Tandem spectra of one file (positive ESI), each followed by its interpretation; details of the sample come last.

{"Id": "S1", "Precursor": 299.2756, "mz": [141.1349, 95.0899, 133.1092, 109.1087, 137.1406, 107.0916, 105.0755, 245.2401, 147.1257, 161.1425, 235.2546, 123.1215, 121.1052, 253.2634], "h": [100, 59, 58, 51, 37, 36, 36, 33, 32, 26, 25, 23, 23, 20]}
No formula scored well. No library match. Retention time: 486 s.

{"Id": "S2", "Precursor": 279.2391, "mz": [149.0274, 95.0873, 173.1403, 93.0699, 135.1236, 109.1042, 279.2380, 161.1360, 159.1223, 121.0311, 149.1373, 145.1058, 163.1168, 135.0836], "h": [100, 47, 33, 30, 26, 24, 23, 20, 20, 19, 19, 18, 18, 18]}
No formula scored well. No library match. Retention time: 521 s.

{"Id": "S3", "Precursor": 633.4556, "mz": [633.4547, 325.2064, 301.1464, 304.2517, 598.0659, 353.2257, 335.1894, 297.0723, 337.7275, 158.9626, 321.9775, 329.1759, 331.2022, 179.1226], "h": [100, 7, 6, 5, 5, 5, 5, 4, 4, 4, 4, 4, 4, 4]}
Tentative composition C32H66NaO10+. Another ion of the same compound would help confirm this. Retention time: 535 s.

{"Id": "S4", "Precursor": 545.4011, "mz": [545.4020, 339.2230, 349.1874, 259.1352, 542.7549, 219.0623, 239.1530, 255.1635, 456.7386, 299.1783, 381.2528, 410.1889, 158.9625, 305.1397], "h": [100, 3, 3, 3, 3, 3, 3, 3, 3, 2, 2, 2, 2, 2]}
Tentative composition C28H58NaO8+. Another ion of the same compound would help confirm this. Retention time: 541 s.

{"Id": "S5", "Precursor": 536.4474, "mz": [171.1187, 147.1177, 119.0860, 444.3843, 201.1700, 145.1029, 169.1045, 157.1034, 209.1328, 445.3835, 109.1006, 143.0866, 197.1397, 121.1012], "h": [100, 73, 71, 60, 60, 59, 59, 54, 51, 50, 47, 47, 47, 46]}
Losses from the precursor: C3H9NO2 to 445.3835. Fragments with one fitting formula: 121.1012 C9H13+, 119.0860 C9H11+, 109.1006 C8H13+. No formula scored well. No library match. Retention time: 756 s.

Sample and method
Species: Homo sapiens
MS platform: maXis
Preparation in this study: C18 reversed-phase LC-MS/MS, positive polarity, maXis instrument.
Material: stool
Method: C18 LC-MS/MS, positive mode, maXis
Clinical group: inflammatory bowel disease
Title: IBD Biobank Stool Samples - C18-LC-MS/MS Positive Polarity
Repository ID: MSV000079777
